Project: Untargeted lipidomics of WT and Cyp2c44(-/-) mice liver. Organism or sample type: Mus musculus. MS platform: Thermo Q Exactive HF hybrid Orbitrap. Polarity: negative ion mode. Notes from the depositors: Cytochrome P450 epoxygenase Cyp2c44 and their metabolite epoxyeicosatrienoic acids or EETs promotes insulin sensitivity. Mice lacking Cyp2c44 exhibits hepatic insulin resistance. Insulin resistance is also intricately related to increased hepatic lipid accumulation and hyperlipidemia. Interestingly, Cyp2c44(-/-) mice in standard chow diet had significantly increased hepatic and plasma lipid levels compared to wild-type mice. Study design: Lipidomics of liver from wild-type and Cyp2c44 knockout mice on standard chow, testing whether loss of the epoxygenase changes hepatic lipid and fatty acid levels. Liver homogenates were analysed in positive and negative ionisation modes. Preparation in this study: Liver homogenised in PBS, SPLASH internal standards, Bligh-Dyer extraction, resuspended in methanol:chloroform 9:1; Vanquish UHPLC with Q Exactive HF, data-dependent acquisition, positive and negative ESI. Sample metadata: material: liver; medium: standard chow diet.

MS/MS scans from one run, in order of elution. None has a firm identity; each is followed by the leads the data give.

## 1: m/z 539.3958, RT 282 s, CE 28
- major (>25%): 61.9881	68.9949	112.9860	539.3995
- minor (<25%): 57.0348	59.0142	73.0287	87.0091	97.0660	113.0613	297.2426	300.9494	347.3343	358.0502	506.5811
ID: Small ions: 113.0613 C6H9O2-, 97.0660 C6H9O-, 87.0091 C3H3O3-, 59.0142 C2H3O2-, 57.0348 C3H5O-. Formula: undetermined. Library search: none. The spectrum may be mixed.

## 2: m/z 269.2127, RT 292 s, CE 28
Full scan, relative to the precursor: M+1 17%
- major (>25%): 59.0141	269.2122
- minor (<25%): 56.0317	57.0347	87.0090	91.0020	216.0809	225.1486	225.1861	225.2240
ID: Ion C16H29O3-, likely [M-H]- of C16H30O3; structure open. (p = 0.73).
Fragment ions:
269.2122 C16H29O3- precursor
225.1861 C14H25O2- (loss of C2H4O)
87.0090 C3H3O3-
59.0141 C2H3O2-
57.0347 C3H5O-

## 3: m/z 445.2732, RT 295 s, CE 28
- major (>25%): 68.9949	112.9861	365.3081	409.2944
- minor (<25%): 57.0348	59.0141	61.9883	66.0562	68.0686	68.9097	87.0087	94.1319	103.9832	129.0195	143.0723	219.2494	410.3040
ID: Losses from the precursor: HPO3 to 365.3081. Small ions: 129.0195 C5H5O4-, 87.0087 C3H3O3-, 59.0141 C2H3O2-, 57.0348 C3H5O-. Formula: undetermined. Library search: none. The spectrum may be mixed.

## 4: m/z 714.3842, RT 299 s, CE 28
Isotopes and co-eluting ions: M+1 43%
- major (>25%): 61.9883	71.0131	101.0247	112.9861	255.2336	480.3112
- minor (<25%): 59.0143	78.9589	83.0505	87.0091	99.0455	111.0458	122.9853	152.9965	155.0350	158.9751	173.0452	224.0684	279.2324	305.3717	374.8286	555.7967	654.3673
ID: Small ions: 111.0458 C6H7O2-, 101.0247 C4H5O3-, 99.0455 C5H7O2-, 87.0091 C3H3O3-, 83.0505 C5H7O-, 59.0143 C2H3O2-. Formula: undetermined. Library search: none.

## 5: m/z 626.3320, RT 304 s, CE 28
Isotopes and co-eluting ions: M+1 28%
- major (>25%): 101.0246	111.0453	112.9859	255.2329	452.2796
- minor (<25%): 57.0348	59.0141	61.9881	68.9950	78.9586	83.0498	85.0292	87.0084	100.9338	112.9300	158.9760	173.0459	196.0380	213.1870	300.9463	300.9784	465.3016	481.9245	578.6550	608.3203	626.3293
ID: Best ion formula, uncertain: C28H53NO12P-. (p = 0.51).
Fragment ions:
626.3293 C28H53NO12P- precursor
608.3203 C28H51NO11P- (loss of H2O)
452.2796 C21H43NO7P-
255.2329 C16H31O2-
213.1870 C13H25O2-
196.0380 C5H11NO5P-
173.0459 C7H9O5-
111.0453 C6H7O2-
101.0246 C4H5O3-
87.0084 C3H3O3-
85.0292 C4H5O2-
83.0498 C5H7O-
78.9586 O3P-
59.0141 C2H3O2-
57.0348 C3H5O-

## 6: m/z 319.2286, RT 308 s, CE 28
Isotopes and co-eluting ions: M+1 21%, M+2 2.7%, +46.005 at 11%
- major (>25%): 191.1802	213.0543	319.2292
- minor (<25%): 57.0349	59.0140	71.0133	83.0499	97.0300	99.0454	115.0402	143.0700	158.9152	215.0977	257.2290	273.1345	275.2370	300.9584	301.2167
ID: Ion C20H31O3-, likely [M-H]- of C20H32O3; structure open. (p = 0.90).
Fragment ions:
319.2292 C20H31O3- precursor
301.2167 C20H29O2- (loss of H2O)
191.1802 C14H23-
115.0402 C5H7O3-
99.0454 C5H7O2-
97.0300 C5H5O2-
83.0499 C5H7O-
71.0133 C3H3O2-
59.0140 C2H3O2-
57.0349 C3H5O-

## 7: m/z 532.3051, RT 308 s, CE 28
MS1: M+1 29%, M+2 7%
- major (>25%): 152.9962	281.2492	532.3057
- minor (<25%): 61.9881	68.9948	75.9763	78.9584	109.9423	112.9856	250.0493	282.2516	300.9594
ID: Best ion formula, uncertain: C26H47NO8P-. Class: Glycerophospholipids. (p = 0.68).
Fragment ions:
532.3057 C26H47NO8P- precursor
281.2492 C18H33O2-
250.0493 C8H13NO6P-
152.9962 C3H6O5P-
78.9584 O3P-

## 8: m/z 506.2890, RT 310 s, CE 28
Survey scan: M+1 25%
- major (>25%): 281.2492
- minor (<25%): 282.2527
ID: Best ion formula, uncertain: C24H45NO8P-. Class: Glycerophospholipids. This scan alone may not settle the call. (p = 0.70).
Fragment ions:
281.2492 C18H33O2-

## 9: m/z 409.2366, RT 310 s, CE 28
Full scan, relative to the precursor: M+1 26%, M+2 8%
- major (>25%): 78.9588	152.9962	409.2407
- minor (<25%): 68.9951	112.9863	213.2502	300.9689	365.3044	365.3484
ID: Tentative formulas, best first: C19H38O7P- 0.80. Top candidate: [M-H]- of C19H39O7P. Assuming C19H38O7P-: main product ions: 152.9962 C3H6O5P-, 78.9588 O3P-. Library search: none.

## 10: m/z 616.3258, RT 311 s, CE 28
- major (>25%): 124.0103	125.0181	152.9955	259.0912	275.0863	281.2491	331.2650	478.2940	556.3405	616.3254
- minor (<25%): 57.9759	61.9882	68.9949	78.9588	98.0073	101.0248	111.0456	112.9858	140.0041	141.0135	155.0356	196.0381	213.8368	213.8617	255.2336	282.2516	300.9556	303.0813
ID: Best ion formula, uncertain: C28H52NNaO10P-. Class: Glycerophospholipids. Another ion of the same compound would help confirm this. (p = 0.89) The spectrum may be mixed.
Fragment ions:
616.3254 C28H52NNaO10P- precursor
331.2650 C22H35O2-
281.2491 C18H33O2-
255.2336 C16H31O2-
155.0356 C7H7O4-
112.9858 C2H2NaO4-
111.0456 C6H7O2-
101.0248 C4H5O3-
78.9588 O3P-
68.9949 CH2NaO2-

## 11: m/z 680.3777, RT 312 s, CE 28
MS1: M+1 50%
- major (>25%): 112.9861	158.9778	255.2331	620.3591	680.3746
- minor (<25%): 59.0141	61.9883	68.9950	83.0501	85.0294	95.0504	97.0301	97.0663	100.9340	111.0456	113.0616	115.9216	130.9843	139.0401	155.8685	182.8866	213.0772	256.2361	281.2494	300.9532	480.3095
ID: Small ions: 139.0401 C7H7O3-, 113.0616 C6H9O2-, 111.0456 C6H7O2-, 97.0663 C6H9O-, 97.0301 C5H5O2-, 95.0504 C6H7O-, 85.0294 C4H5O2-, 83.0501 C5H7O-, 59.0141 C2H3O2-. Formula: undetermined. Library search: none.

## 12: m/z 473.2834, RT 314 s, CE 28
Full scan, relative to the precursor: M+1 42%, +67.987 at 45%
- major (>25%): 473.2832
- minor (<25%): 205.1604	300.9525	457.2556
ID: Best ion formula, uncertain: C28H42O4P-.

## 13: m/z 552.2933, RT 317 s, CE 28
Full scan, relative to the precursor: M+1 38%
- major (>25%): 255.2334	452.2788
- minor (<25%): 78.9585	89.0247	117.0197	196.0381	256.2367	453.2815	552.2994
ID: Small ions: 117.0197 C4H5O4-, 89.0247 C3H5O3-. Formula: undetermined. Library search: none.

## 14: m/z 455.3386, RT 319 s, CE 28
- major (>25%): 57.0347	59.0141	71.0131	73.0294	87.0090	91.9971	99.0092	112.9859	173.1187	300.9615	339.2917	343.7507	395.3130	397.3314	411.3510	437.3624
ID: Best ion formula, uncertain: C26H47O6-. (p = 0.82) The spectrum may be mixed.
Fragment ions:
397.3314 C24H45O4- (loss of C2H2O2)
339.2917 C21H39O3-
173.1187 C9H17O3-
99.0092 C4H3O3-
87.0090 C3H3O3-
73.0294 C3H5O2-
71.0131 C3H3O2-
59.0141 C2H3O2-
57.0347 C3H5O-

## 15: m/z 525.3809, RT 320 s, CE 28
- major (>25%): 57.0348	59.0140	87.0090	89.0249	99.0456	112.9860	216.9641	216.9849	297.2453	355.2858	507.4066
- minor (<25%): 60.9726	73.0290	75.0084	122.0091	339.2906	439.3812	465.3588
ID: Best ion formula, uncertain: C30H53O7-. (p = 0.60) The spectrum may be mixed.
Fragment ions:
465.3588 C28H49O5- (loss of C2H4O2)
439.3812 C27H51O4- (loss of C3H2O3)
355.2858 C21H39O4-
339.2906 C21H39O3-
99.0456 C5H7O2-
89.0249 C3H5O3-
87.0090 C3H3O3-
75.0084 C2H3O3-
73.0290 C3H5O2-
59.0140 C2H3O2-
57.0348 C3H5O-

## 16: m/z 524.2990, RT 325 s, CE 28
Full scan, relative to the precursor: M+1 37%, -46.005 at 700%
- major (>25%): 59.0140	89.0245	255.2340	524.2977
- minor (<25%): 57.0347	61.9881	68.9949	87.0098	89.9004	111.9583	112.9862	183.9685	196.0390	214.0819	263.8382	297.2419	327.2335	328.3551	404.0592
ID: Best ion formula, uncertain: C24H47NO9P-. Another ion of the same compound would help confirm this. (p = 0.81).
Fragment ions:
524.2977 C24H47NO9P- precursor
327.2335 C22H31O2-
255.2340 C16H31O2-
196.0390 C5H11NO5P-
89.0245 C3H5O3-
87.0098 C3H3O3-
59.0140 C2H3O2-
57.0347 C3H5O-

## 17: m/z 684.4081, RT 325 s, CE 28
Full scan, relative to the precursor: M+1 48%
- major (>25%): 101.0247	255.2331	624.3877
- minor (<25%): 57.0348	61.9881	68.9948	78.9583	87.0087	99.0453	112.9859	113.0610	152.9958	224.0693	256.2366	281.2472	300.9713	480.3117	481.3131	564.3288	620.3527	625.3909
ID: Losses from the precursor: C2H4O2 to 624.3877. Small ions: 101.0247 C4H5O3-, 99.0453 C5H7O2-, 57.0348 C3H5O-. Formula: undetermined. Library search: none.

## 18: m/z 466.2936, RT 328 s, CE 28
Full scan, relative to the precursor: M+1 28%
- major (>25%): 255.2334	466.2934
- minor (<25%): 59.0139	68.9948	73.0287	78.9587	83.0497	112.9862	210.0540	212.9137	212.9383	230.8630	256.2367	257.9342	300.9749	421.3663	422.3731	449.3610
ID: Tentative formulas, best first: C22H45NO7P- 0.30. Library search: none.

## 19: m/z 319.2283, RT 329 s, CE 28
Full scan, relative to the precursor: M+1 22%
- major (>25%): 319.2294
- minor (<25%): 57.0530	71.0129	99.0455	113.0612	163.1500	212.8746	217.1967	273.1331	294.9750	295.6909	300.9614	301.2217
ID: Best ion formula, uncertain: C20H31O3-.
